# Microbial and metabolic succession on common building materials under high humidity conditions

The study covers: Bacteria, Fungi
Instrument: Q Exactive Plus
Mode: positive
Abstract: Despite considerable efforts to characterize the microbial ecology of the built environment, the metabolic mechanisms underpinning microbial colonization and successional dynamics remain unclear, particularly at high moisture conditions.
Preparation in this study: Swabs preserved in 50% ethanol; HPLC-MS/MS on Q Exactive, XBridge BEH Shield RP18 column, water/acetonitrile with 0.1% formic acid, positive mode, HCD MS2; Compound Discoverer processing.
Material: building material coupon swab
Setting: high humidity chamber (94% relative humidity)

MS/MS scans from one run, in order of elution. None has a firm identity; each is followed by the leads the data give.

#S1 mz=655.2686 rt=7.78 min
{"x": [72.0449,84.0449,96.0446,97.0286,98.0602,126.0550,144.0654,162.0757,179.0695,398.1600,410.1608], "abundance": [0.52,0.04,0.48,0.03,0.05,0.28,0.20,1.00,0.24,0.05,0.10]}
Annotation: Fragments with one fitting formula: 144.0654 C6H10NO3+, 126.0550 C6H8NO2+, 98.0602 C5H8NO+, 96.0446 C5H6NO+, 72.0449 C3H6NO+. Formula candidates: C30H43N2O14+ (83% of fragment height).

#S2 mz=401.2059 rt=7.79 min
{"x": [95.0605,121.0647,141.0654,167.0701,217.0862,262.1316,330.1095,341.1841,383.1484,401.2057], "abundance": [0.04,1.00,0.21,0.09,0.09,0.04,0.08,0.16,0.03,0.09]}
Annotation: Likely formula C22H28N2O5 ([M+H]+, ion C22H29N2O5+).
Peaks: 401.2057: precursor | 217.0862: C13H13O3+ loss of C9H16N2O2 | 167.0701: C9H11O3+ | 141.0654: C6H9N2O2+ | 121.0647: C8H9O+ | 95.0605: C5H7N2+

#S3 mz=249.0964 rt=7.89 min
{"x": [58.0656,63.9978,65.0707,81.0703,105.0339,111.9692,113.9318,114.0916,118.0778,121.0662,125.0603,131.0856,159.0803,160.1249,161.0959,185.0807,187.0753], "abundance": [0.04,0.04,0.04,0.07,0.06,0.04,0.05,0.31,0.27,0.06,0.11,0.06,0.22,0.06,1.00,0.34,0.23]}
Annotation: The ion is C10H17O7+. Another ion of the same compound would help confirm this. Much of the strong signal is not assigned to this ion.

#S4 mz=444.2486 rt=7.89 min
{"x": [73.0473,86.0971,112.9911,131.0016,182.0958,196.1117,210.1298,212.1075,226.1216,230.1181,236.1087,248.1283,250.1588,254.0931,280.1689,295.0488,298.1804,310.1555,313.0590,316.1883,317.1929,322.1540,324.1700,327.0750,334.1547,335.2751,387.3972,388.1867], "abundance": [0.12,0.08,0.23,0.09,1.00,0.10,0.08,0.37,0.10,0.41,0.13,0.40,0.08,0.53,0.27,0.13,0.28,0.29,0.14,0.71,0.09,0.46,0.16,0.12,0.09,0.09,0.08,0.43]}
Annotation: Tentative composition C24H34N3O5+.
Peaks: 388.1867: C20H26N3O5+ loss of C4H8 | 324.1700: C19H22N3O2+ loss of C5H12O3 | 322.1540: C16H22N2O5+• | 316.1883: C14H26N3O5+ loss of C10H8 | 310.1555: C18H20N3O2+ loss of C6H14O3 | 298.1804: C19H24NO2+ loss of C5H10N2O3 | 280.1689: C19H22NO+ loss of C5H12N2O4 | 254.0931: C14H12N3O2+ loss of C10H22O3 | 250.1588: C18H20N+ loss of C6H14N2O5 | 248.1283: C14H18NO3+ loss of C10H16N2O2 | 230.1181: C14H16NO2+ | 226.1216: C15H16NO+ | 212.1075: C14H14NO+ | 196.1117: C14H14N+ | 182.0958: C13H12N+ | 86.0971: C5H12N+

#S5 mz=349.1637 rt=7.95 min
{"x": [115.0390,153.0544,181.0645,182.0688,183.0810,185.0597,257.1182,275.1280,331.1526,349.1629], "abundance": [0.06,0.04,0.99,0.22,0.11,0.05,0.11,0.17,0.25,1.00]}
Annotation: Tentative composition C19H25O6+. Another ion of the same compound would help confirm this.
Peaks: 349.1629: precursor | 331.1526: C19H23O5+ loss of H2O | 275.1280: C16H19O4+ loss of C3H6O2 | 257.1182: C16H17O3+ loss of C3H8O3 | 185.0597: C12H9O2+ loss of C7H16O4 | 183.0810: C13H11O+ loss of C6H14O5 | 181.0645: C13H9O+ loss of C6H16O5 | 153.0544: C8H9O3+ loss of C11H16O3 | 115.0390: C5H7O3+

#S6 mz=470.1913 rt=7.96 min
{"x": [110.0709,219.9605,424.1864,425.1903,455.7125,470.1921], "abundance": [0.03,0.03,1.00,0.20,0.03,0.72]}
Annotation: Tentative composition C24H28N3O7+.
Peaks: 470.1921: precursor | 424.1864: C23H26N3O5+ loss of CH2O2
Possible structures for C24H27N3O7 [M+H]+ (probability): CCCc1c2nc(C(=O)NC(C(=O)O)C(C)CC)cc(NC)c2cc2c(=O)cc(C(=O)O)oc12 (in silico): 0.14 | not listed: 0.86

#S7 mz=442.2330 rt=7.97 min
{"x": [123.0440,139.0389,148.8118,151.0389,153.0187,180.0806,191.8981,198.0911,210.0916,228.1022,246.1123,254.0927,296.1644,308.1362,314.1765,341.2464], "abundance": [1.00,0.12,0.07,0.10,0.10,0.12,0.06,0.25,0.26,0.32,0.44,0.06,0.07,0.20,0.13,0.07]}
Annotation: Tentative composition C24H32N3O5+.
Peaks: 314.1765: C19H24NO3+ loss of C5H8N2O2 | 308.1362: C15H20N2O5+• | 296.1644: C19H22NO2+ loss of C5H10N2O3 | 254.0927: C14H12N3O2+ loss of C10H20O3 | 246.1123: C14H16NO3+ loss of C10H16N2O2 | 228.1022: C14H14NO2+ | 210.0916: C14H12NO+ | 198.0911: C13H12NO+ | 180.0806: C13H10N+ | 153.0187: C7H5O4+ | 151.0389: C8H7O3+ | 139.0389: C7H7O3+ | 123.0440: C7H7O2+

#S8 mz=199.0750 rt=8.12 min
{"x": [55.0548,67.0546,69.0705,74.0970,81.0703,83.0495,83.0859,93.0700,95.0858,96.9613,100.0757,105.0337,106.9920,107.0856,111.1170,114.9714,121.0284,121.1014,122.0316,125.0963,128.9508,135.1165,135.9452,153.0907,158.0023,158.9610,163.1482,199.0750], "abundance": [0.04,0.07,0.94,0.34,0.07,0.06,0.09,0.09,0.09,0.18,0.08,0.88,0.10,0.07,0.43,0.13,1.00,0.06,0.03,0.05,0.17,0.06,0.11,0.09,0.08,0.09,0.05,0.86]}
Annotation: [M+H]+ of C13H10O2; best candidate, uncertain: 4-Hydroxybenzophenone, O=C(c1ccccc1)c1ccc(O)cc1.

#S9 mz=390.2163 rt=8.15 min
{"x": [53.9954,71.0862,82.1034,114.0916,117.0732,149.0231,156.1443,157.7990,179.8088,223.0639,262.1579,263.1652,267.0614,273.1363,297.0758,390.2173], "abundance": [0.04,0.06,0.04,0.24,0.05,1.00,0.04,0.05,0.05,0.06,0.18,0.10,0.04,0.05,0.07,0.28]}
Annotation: Tentative composition C24H28N3O2+. Another ion of the same compound would help confirm this.

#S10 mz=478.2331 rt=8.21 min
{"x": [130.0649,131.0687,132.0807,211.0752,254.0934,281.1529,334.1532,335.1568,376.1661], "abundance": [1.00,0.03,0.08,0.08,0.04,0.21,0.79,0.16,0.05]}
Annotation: Fragments with one fitting formula: 132.0807 C9H10N+, 130.0649 C9H8N+. Often a marker: 130.0649 (indole methylene); isomers are possible.

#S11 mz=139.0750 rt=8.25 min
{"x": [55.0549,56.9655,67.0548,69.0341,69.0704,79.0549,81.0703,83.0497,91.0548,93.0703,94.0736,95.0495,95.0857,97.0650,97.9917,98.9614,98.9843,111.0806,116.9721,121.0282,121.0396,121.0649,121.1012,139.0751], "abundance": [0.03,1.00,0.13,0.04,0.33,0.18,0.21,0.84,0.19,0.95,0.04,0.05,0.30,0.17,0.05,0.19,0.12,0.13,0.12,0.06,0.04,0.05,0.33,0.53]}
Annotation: The ion is C8H11O2+.
Peaks: 139.0751: precursor | 121.0649: C8H9O+ loss of H2O | 111.0806: C7H11O+ loss of CO | 97.0650: C6H9O+ loss of C2H2O | 95.0857: C7H11+ loss of CO2 | 95.0495: C6H7O+ loss of C2H4O | 93.0703: C7H9+ loss of CH2O2 | 91.0548: C7H7+ loss of CH4O2 | 83.0497: C5H7O+ loss of C3H4O | 81.0703: C6H9+ loss of C2H2O2 | 79.0549: C6H7+ loss of C2H4O2 | 69.0704: C5H9+ loss of C3H2O2 | 69.0341: C4H5O+ loss of C4H6O | 67.0548: C5H7+ loss of C3H4O2

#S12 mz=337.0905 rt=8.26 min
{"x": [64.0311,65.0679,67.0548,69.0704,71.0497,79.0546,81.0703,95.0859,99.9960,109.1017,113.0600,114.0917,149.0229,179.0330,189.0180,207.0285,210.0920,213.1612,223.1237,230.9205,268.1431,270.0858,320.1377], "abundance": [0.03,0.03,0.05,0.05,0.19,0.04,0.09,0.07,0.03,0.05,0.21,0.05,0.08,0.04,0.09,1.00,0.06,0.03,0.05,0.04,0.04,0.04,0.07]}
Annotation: Tentative composition C16H17O8+.
Peaks: 207.0285: C10H7O5+ loss of C6H10O3 | 179.0330: C9H7O4+ loss of C7H10O4 | 149.0229: C8H5O3+ loss of C8H12O5 | 113.0600: C6H9O2+ | 109.1017: C8H13+ | 95.0859: C7H11+ | 81.0703: C6H9+ | 71.0497: C4H7O+ | 69.0704: C5H9+ | 67.0548: C5H7+

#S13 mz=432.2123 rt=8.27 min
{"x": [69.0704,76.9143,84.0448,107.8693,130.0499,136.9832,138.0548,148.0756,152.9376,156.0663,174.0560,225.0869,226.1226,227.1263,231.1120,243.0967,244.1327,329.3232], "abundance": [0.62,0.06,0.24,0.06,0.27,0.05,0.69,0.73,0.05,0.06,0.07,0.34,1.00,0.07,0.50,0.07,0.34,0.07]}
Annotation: [M+H]+ of C22H29N3O6; best candidate, uncertain: Citrinamide A, C=CC(C)(C)C(=O)Nc1ccccc1C(=O)CCNC(=O)CCC(NC(C)=O)C(=O)O. Class: Carboxylic acids and derivatives.
Peaks: 244.1327: C15H18NO2+ loss of C7H12N2O4 | 243.0967: C10H15N2O5+ loss of C12H15NO | 231.1120: C13H15N2O2+ | 226.1226: C15H16NO+ | 225.0869: C10H13N2O4+ | 174.0560: C10H8NO2+ | 156.0663: C7H10NO3+ | 148.0756: C9H10NO+ | 138.0548: C7H8NO2+ | 130.0499: C5H8NO3+ | 84.0448: C4H6NO+ | 69.0704: C5H9+
Possible structures for C22H29N3O6 [M+H]+ (probability): Citrinamide A, C=CC(C)(C)C(=O)Nc1ccccc1C(=O)CCNC(=O)CCC(NC(C)=O)C(=O)O: 0.65 | not listed: 0.35

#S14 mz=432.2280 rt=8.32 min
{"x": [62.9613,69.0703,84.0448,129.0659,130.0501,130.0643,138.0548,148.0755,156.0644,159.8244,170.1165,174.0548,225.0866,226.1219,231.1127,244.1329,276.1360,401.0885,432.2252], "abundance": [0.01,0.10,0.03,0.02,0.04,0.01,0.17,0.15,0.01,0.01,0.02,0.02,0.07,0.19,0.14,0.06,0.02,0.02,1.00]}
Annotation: Fragments with one fitting formula: 130.0643 C9H8N+, 130.0501 C5H8NO3+, 129.0659 C5H9N2O2+, 84.0448 C4H6NO+, 69.0703 C5H9+.

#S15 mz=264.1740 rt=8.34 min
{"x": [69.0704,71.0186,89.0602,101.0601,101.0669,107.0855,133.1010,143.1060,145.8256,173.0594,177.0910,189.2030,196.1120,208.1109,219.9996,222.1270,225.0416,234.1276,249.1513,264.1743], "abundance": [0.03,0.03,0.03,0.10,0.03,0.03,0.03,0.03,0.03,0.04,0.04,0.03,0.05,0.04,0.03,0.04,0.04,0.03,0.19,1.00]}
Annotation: Tentative composition C19H22N+.

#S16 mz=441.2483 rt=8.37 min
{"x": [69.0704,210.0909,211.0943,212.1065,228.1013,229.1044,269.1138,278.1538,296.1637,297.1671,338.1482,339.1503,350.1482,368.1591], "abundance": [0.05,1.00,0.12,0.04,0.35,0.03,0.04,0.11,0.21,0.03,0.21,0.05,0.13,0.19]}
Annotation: Tentative composition C24H33N4O4+.
Peaks: 368.1591: C20H22N3O4+ loss of C4H11N | 296.1637: C19H22NO2+ loss of C5H11N3O2 | 278.1538: C19H20NO+ loss of C5H13N3O3 | 228.1013: C14H14NO2+ | 210.0909: C14H12NO+ | 69.0704: C5H9+

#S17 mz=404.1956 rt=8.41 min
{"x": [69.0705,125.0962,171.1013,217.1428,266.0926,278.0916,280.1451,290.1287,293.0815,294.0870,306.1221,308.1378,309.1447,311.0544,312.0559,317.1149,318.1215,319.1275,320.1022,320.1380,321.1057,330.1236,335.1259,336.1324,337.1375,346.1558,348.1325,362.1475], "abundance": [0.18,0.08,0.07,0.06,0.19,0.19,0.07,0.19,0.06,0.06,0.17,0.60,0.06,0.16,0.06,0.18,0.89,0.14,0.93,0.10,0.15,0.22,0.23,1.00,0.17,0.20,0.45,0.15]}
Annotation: Tentative composition C24H26N3O3+.

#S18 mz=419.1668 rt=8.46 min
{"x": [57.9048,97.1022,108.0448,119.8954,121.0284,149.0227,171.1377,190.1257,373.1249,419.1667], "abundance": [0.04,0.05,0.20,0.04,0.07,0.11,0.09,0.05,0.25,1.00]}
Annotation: Tentative composition C20H28NaO8+.
Peaks: 419.1667: precursor | 373.1249: C18H22NaO7+ loss of C2H6O | 171.1377: C10H19O2+ | 149.0227: C8H5O3+ | 121.0284: C7H5O2+ | 97.1022: C7H13+
Possible structures for C20H28O8 [M+Na]+ (probability): CCOC(=O)C1(CCC(C)=O)CC(=O)C(CCC(C)=O)(C(=O)OCC)CC1=O: 0.13 | not listed: 0.87

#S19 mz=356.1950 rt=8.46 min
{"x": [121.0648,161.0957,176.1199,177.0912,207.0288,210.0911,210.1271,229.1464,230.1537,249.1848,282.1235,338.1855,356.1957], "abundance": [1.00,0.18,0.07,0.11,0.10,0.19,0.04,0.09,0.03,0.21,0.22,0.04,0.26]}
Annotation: Formula candidates: C20H26N3O3+ (86% of fragment height). The first would be C20H25N3O3 as [M+H]+. Under C20H26N3O3+: fragments: 338.1855 C20H24N3O2+, 282.1235 C16H16N3O2+, 210.0911 C14H12NO+, 177.0912 C11H13O2+, 161.0957 C11H13O+, 121.0648 C8H9O+.
